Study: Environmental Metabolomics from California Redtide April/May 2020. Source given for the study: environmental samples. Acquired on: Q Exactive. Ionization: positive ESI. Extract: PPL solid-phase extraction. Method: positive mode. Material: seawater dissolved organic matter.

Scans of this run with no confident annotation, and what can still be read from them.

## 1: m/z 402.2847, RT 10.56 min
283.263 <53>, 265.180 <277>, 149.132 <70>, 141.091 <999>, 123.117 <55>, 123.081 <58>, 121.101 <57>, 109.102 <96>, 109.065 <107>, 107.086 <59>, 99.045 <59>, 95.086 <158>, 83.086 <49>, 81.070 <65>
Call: Likely formula C21H36O6 ([M+NH4]+, ion C21H40NO6+).
Fragment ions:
- 81.070: C6H9+
- 83.086: C6H11+
- 95.086: C7H11+
- 99.045: C5H7O2+
- 107.086: C8H11+
- 109.065: C7H9O+
- 109.102: C8H13+
- 123.117: C9H15+
- 141.091: C8H13O2+
- 149.132: C11H17+
- 283.263: C18H35O2+

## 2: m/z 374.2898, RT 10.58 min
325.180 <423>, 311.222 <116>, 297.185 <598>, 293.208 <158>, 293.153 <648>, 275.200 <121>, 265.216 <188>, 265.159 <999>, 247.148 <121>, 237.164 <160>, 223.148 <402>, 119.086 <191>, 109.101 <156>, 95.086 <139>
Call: Likely formula C20H36O5 ([M+NH4]+, ion C20H40NO5+). Some main peaks are unassigned, so the spectrum may be mixed.

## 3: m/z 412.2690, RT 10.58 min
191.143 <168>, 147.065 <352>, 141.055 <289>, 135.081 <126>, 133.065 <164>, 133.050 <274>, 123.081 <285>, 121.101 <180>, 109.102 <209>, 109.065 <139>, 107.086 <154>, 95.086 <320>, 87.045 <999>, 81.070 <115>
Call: Likely formula C22H34O6 ([M+NH4]+, ion C22H38NO6+).
Fragment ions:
- 81.070: C6H9+
- 87.045: C4H7O2+
- 95.086: C7H11+
- 107.086: C8H11+
- 109.065: C7H9O+
- 109.102: C8H13+
- 133.050: C5H9O4+
- 133.065: C9H9O+
- 135.081: C9H11O+
- 141.055: C7H9O3+
- 147.065: C6H11O4+
- 191.143: C13H19O+

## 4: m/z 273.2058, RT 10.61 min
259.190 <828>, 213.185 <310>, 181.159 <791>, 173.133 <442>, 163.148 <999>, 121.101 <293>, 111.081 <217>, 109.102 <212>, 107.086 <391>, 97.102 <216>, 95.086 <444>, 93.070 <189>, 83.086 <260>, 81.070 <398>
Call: Likely formula C15H28O4 ([M+H]+, ion C15H29O4+).
Ranked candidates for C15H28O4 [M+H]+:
- Dimethyl brassylate, COC(=O)CCCCCCCCCCCC(=O)OC (0.15)
- other (0.85)
Fragment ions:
- 81.070: C6H9+
- 83.086: C6H11+
- 93.070: C7H9+
- 95.086: C7H11+
- 97.102: C7H13+
- 107.086: C8H11+
- 109.102: C8H13+
- 111.081: C7H11O+
- 163.148: C12H19+
- 173.133: C13H17+
- 181.159: C12H21O+
- 213.185: C13H25O2+
- 259.190: C14H27O4+

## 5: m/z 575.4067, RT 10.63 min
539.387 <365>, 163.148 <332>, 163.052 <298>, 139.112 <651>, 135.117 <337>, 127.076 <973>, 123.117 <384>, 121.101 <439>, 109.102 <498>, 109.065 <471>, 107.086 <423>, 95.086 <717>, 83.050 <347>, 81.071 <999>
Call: Mass differences fit 2 H2O to 539.387. By mass alone: 163.148 C12H19+, 139.112 C9H15O+, 135.117 C10H15+, 127.076 C7H11O2+, 123.117 C9H15+, 109.102 C8H13+, 109.065 C7H9O+, 107.086 C8H11+, 95.086 C7H11+, 83.050 C5H7O+. Formula: undetermined. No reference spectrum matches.

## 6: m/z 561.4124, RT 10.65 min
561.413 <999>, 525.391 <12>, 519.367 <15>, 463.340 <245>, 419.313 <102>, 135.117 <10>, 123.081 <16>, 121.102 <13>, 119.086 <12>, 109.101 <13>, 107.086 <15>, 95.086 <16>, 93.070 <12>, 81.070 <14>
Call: By mass alone: 109.101 C8H13+, 107.086 C8H11+, 95.086 C7H11+, 81.070 C6H9+. Candidate ion formulas, none certain: C32H58NaO6+ (96% of fragment height). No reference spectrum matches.

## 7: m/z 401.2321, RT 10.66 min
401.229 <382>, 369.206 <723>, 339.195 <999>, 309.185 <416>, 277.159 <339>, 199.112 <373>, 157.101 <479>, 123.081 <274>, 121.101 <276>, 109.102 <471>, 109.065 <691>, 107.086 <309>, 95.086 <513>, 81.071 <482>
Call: Ion formula probably C24H33O5+.
Fragment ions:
- 81.071: C6H9+
- 95.086: C7H11+
- 107.086: C8H11+
- 109.065: C7H9O+
- 109.102: C8H13+
- 157.101: C12H13+
- 199.112: C14H15O+
- 309.185: C21H25O2+
- 339.195: C22H27O3+
- 369.206: C23H29O4+
- 401.229: precursor

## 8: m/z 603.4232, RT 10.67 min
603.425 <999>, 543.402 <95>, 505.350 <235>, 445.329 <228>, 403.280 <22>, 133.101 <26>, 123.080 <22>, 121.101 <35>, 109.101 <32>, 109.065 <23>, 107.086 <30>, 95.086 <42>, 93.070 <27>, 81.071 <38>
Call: Mass differences fit C2H4O2 to 543.402. By mass alone: 109.101 C8H13+, 109.065 C7H9O+, 107.086 C8H11+, 95.086 C7H11+, 93.070 C7H9+. Formula: undetermined. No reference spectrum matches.

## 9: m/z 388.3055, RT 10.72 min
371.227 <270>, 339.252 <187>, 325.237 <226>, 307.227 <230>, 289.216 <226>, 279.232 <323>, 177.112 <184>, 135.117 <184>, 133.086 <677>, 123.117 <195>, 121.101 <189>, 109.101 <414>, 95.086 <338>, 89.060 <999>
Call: Likely formula C21H38O5 ([M+NH4]+, ion C21H42NO5+).
Fragment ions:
- 95.086: C7H11+
- 109.101: C8H13+
- 123.117: C9H15+
- 135.117: C10H15+
- 279.232: C18H31O2+
- 289.216: C19H29O2+
- 307.227: C19H31O3+
- 325.237: C19H33O4+

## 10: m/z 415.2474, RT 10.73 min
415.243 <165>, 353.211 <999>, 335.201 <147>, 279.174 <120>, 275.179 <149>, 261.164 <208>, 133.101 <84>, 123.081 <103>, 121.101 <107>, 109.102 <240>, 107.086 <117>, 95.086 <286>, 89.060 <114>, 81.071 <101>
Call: Candidate ion formulas, none certain: C25H35O5+ (77% of fragment height). Under C25H35O5+: main product ions: 353.211 C23H29O3+, 335.201 C23H27O2+, 279.174 C20H23O+, 109.102 C8H13+, 107.086 C8H11+, 95.086 C7H11+, 81.071 C6H9+. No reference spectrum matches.

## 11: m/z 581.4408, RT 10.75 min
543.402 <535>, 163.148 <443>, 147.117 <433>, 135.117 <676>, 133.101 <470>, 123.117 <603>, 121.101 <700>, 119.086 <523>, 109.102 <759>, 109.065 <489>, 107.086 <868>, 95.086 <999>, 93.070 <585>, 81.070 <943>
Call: By mass alone: 163.148 C12H19+, 147.117 C11H15+, 135.117 C10H15+, 123.117 C9H15+, 119.086 C9H11+, 109.102 C8H13+, 109.065 C7H9O+, 107.086 C8H11+, 95.086 C7H11+, 93.070 C7H9+. Formula: undetermined. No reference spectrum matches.

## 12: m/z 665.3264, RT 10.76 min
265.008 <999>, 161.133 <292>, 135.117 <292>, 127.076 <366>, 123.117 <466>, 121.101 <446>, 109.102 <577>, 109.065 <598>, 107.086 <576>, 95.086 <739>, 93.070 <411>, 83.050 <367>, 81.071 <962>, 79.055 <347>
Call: By mass alone: 161.133 C12H17+, 135.117 C10H15+, 127.076 C7H11O2+, 123.117 C9H15+, 109.102 C8H13+, 109.065 C7H9O+, 107.086 C8H11+, 95.086 C7H11+, 93.070 C7H9+. Formula: undetermined. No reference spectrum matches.

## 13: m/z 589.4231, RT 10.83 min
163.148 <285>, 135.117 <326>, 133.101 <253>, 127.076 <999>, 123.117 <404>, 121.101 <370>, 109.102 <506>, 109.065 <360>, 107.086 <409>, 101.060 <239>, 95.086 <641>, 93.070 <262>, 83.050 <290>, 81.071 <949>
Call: By mass alone: 163.148 C12H19+, 135.117 C10H15+, 127.076 C7H11O2+, 123.117 C9H15+, 109.102 C8H13+, 109.065 C7H9O+, 107.086 C8H11+, 101.060 C5H9O2+, 95.086 C7H11+, 93.070 C7H9+, 83.050 C5H7O+. Formula: undetermined. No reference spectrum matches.

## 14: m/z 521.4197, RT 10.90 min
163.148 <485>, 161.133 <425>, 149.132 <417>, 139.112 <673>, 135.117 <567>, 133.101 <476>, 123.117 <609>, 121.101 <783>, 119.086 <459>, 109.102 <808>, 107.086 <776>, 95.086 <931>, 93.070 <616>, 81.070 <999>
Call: Likely formula C32H56O5 ([M+H]+, ion C32H57O5+).
Fragment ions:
- 81.070: C6H9+
- 93.070: C7H9+
- 95.086: C7H11+
- 107.086: C8H11+
- 109.102: C8H13+
- 119.086: C9H11+
- 123.117: C9H15+
- 135.117: C10H15+
- 139.112: C9H15O+
- 149.132: C11H17+
- 161.133: C12H17+
- 163.148: C12H19+

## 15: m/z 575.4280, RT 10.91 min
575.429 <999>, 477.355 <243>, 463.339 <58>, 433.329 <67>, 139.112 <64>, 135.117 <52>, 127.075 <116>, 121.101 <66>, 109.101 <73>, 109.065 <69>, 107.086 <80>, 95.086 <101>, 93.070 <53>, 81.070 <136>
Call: By mass alone: 139.112 C9H15O+, 135.117 C10H15+, 127.075 C7H11O2+, 109.101 C8H13+, 109.065 C7H9O+, 107.086 C8H11+, 95.086 C7H11+, 93.070 C7H9+, 81.070 C6H9+. Candidate ion formulas, none certain: C33H60NaO6+ (92% of fragment height). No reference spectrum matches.

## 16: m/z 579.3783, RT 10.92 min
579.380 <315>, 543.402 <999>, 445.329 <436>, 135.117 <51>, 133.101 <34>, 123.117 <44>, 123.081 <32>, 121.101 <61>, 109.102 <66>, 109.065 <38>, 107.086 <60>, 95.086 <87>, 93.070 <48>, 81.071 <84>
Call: Mass differences fit HCl to 543.402. By mass alone: 135.117 C10H15+, 109.102 C8H13+, 107.086 C8H11+, 95.086 C7H11+. Formula: undetermined. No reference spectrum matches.

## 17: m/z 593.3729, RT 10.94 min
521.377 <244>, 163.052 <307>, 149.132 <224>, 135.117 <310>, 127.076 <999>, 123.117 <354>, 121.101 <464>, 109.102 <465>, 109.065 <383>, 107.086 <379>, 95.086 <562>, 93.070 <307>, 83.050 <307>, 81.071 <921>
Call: By mass alone: 149.132 C11H17+, 135.117 C10H15+, 127.076 C7H11O2+, 123.117 C9H15+, 109.102 C8H13+, 109.065 C7H9O+, 107.086 C8H11+, 95.086 C7H11+, 93.070 C7H9+. Formula: undetermined. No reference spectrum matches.

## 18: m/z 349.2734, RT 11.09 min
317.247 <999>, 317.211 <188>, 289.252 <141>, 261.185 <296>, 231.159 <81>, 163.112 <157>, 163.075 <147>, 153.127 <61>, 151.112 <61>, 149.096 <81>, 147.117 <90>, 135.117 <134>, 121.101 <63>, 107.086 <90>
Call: The ion is C22H37O3+.

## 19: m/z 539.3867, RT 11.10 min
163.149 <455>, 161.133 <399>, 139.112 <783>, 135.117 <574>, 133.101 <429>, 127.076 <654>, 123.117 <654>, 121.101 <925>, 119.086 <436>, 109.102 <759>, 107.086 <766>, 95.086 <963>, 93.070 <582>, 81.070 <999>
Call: By mass alone: 163.149 C12H19+, 161.133 C12H17+, 139.112 C9H15O+, 135.117 C10H15+, 127.076 C7H11O2+, 123.117 C9H15+, 119.086 C9H11+, 109.102 C8H13+, 107.086 C8H11+, 95.086 C7H11+, 93.070 C7H9+, 81.070 C6H9+. Candidate ion formulas, none certain: C38H51O2+ (100% of fragment height). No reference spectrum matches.

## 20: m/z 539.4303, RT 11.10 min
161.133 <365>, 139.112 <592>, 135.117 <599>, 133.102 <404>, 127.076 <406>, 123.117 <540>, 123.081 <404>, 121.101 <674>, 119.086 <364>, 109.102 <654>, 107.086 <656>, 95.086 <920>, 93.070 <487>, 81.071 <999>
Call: By mass alone: 161.133 C12H17+, 139.112 C9H15O+, 135.117 C10H15+, 127.076 C7H11O2+, 123.117 C9H15+, 119.086 C9H11+, 109.102 C8H13+, 107.086 C8H11+, 95.086 C7H11+, 93.070 C7H9+. Formula: undetermined. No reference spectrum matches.

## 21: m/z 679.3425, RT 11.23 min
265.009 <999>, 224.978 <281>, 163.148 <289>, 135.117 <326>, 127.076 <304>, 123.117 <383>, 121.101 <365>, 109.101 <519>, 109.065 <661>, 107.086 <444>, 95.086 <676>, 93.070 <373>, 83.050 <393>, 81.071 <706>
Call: By mass alone: 163.148 C12H19+, 135.117 C10H15+, 127.076 C7H11O2+, 123.117 C9H15+, 109.101 C8H13+, 109.065 C7H9O+, 107.086 C8H11+, 95.086 C7H11+, 93.070 C7H9+, 83.050 C5H7O+. Formula: undetermined. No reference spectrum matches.

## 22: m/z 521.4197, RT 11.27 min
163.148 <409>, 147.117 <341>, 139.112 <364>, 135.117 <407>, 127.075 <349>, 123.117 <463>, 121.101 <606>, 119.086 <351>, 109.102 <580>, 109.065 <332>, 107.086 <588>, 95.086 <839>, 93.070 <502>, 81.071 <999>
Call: Likely formula C32H56O5 ([M+H]+, ion C32H57O5+).
Fragment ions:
- 81.071: C6H9+
- 93.070: C7H9+
- 95.086: C7H11+
- 107.086: C8H11+
- 109.065: C7H9O+
- 109.102: C8H13+
- 119.086: C9H11+
- 123.117: C9H15+
- 127.075: C7H11O2+
- 135.117: C10H15+
- 139.112: C9H15O+
- 147.117: C11H15+
- 163.148: C12H19+

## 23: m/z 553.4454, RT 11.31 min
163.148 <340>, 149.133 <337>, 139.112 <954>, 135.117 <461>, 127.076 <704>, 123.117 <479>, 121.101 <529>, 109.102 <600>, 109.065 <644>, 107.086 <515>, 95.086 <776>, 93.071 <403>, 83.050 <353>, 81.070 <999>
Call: Ion formula probably C33H61O6+. This ion alone may not settle the call.
Fragment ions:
- 81.070: C6H9+
- 83.050: C5H7O+
- 93.071: C7H9+
- 95.086: C7H11+
- 107.086: C8H11+
- 109.065: C7H9O+
- 109.102: C8H13+
- 123.117: C9H15+
- 127.076: C7H11O2+
- 135.117: C10H15+
- 139.112: C9H15O+
- 149.133: C11H17+
- 163.148: C12H19+

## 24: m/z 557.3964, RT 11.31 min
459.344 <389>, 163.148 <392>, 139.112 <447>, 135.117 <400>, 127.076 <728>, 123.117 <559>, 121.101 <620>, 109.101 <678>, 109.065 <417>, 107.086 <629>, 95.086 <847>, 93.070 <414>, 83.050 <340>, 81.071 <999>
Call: By mass alone: 163.148 C12H19+, 139.112 C9H15O+, 135.117 C10H15+, 127.076 C7H11O2+, 123.117 C9H15+, 109.101 C8H13+, 109.065 C7H9O+, 107.086 C8H11+, 95.086 C7H11+, 93.070 C7H9+, 83.050 C5H7O+. Formula: undetermined. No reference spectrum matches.

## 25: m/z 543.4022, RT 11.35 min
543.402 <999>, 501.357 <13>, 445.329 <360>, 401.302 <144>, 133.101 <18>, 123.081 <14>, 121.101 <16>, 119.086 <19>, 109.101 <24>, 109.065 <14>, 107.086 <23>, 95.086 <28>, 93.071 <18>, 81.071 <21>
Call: Likely formula C32H56O5 ([M+Na]+, ion C32H56NaO5+). This ion alone may not settle the call.
Fragment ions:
- 81.071: C6H9+
- 93.071: C7H9+
- 95.086: C7H11+
- 107.086: C8H11+
- 109.065: C7H9O+
- 109.101: C8H13+
- 119.086: C9H11+
- 401.302: C24H42NaO3+
- 445.329: C26H46NaO4+
- 543.402: precursor

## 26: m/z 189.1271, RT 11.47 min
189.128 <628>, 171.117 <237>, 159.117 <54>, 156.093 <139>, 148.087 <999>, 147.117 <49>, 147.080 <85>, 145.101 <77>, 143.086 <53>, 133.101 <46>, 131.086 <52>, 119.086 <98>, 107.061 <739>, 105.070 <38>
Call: The ion is C13H17O+.

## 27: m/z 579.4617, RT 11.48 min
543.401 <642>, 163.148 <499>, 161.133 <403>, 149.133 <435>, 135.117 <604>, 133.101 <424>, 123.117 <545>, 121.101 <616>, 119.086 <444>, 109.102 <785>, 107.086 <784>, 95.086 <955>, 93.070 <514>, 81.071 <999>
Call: Likely formula C35H62O6 ([M+H]+, ion C35H63O6+).
Fragment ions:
- 81.071: C6H9+
- 93.070: C7H9+
- 95.086: C7H11+
- 107.086: C8H11+
- 109.102: C8H13+
- 119.086: C9H11+
- 123.117: C9H15+
- 135.117: C10H15+
- 149.133: C11H17+
- 161.133: C12H17+
- 163.148: C12H19+

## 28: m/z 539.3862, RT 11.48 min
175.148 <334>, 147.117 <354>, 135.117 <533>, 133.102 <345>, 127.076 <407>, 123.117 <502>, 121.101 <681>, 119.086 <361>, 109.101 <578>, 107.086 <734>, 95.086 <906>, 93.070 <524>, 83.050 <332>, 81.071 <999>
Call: By mass alone: 147.117 C11H15+, 135.117 C10H15+, 127.076 C7H11O2+, 123.117 C9H15+, 119.086 C9H11+, 109.101 C8H13+, 107.086 C8H11+, 95.086 C7H11+, 93.070 C7H9+. Formula: undetermined. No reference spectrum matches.

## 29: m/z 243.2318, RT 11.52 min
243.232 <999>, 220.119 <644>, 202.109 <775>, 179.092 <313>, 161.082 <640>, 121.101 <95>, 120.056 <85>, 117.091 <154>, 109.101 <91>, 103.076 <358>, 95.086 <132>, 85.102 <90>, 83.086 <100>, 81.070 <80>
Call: Likely formula C15H30O2 ([M+H]+, ion C15H31O2+). Some main peaks are unassigned, so the spectrum may be mixed.
